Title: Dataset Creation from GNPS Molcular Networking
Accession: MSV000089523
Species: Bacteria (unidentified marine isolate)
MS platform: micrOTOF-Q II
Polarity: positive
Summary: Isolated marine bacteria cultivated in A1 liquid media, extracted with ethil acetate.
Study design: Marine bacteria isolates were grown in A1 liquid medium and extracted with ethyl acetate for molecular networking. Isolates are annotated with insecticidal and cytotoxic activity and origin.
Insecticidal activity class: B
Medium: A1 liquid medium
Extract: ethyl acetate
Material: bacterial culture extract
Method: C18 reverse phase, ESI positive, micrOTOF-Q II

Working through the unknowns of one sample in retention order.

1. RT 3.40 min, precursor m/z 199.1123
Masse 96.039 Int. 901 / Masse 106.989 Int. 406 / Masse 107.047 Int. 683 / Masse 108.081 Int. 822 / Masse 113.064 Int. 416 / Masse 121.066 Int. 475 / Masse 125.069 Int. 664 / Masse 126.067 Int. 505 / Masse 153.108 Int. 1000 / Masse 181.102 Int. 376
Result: Mass differences fit H2O to 181.102.

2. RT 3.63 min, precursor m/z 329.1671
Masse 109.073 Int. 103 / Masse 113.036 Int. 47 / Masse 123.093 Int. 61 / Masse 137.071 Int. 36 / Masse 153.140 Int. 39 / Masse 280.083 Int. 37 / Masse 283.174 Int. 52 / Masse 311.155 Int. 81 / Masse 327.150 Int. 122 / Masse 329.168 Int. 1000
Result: Ranked ion formulas (unconfirmed): C13H26N2NaO6+ 0.14. Mass differences fit H2O to 311.155. Low-mass fragments fit 123.093 C7H11N2+.

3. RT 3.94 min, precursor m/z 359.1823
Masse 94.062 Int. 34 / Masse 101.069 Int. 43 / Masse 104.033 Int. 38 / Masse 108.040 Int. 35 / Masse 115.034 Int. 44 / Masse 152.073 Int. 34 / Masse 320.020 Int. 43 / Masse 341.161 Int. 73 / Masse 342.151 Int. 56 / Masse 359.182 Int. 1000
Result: Low-mass fragments fit 104.033 C3H6NO3+, 101.069 C4H9N2O+.

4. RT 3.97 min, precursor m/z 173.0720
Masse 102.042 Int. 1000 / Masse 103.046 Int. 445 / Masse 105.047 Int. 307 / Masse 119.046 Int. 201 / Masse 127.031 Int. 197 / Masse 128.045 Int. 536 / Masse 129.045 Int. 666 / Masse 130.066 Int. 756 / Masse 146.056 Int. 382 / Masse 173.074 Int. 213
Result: Mass differences fit HNCO to 130.066, C2H6O to 127.031.

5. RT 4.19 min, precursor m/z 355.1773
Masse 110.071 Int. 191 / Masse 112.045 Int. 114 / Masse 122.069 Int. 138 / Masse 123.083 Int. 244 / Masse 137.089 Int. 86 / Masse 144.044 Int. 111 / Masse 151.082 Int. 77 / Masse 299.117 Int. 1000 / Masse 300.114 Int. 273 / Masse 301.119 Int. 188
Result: Ranked ion formulas (unconfirmed): C17H28N2O4P+ 0.38.

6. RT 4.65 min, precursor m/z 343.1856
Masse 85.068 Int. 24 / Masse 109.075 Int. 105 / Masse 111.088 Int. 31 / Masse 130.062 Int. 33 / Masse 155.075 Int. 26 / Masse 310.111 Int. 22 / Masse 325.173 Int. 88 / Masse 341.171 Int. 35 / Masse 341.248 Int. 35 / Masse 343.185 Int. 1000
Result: Mass differences fit H2O to 325.173.

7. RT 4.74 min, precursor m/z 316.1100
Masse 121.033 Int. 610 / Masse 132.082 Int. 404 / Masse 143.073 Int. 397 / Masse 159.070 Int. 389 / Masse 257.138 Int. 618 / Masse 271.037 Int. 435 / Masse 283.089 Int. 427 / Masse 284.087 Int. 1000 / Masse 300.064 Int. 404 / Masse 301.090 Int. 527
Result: No annotation.

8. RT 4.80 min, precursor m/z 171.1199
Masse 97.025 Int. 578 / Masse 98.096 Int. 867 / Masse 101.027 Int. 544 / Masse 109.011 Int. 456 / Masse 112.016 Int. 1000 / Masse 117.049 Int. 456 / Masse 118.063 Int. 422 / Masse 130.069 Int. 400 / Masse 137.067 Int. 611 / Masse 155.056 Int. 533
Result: Unknown.

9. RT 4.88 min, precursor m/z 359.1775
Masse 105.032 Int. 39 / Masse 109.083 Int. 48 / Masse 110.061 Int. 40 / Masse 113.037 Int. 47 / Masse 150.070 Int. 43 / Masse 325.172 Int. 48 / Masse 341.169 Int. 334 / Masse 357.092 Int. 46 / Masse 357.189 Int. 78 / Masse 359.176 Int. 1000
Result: Ranked ion formulas (unconfirmed): C20H27N2O2S+ 0.10.

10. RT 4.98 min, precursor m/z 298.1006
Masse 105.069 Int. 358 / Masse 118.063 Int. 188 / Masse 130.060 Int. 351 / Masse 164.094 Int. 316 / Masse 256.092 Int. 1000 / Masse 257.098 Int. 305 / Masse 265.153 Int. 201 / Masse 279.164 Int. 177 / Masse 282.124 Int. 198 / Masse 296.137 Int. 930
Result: Not annotated.

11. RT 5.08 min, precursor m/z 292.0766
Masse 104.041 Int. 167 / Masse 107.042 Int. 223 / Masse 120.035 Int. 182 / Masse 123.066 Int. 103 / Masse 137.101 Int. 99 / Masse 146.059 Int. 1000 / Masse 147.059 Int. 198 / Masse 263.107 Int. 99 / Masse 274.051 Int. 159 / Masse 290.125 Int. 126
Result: Ranked ion formulas (unconfirmed): C13H14N3O3S+ 0.08.

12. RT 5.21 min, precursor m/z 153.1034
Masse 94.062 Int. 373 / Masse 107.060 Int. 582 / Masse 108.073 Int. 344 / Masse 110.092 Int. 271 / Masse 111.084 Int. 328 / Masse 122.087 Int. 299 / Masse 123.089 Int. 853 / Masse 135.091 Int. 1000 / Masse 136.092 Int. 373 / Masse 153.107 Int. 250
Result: Ion formula probably C8H13N2O+. Much of the strong signal is not assigned to this ion.

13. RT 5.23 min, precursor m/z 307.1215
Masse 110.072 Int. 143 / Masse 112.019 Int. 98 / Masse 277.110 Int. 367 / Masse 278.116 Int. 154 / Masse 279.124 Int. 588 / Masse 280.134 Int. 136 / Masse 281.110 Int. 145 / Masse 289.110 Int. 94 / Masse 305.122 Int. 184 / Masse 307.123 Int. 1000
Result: Mass differences fit H2O to 289.110, CO to 279.124, CH2O to 277.110.

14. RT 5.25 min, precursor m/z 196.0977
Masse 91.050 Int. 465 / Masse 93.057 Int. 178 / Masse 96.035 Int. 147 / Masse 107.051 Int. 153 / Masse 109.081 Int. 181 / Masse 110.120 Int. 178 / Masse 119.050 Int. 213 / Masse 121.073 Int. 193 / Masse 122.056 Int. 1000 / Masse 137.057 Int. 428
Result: C10H14NO3+; most likely C10H13NO3 as [M+H]+. No structure assigned. Much of the strong signal is not assigned to this ion.

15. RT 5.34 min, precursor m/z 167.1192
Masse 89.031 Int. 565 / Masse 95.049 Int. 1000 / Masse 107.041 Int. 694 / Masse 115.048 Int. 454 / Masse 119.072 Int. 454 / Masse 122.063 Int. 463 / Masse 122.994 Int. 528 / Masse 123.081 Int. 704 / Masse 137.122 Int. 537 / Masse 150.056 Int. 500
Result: Low-mass fragments fit 123.081 C8H11O+.
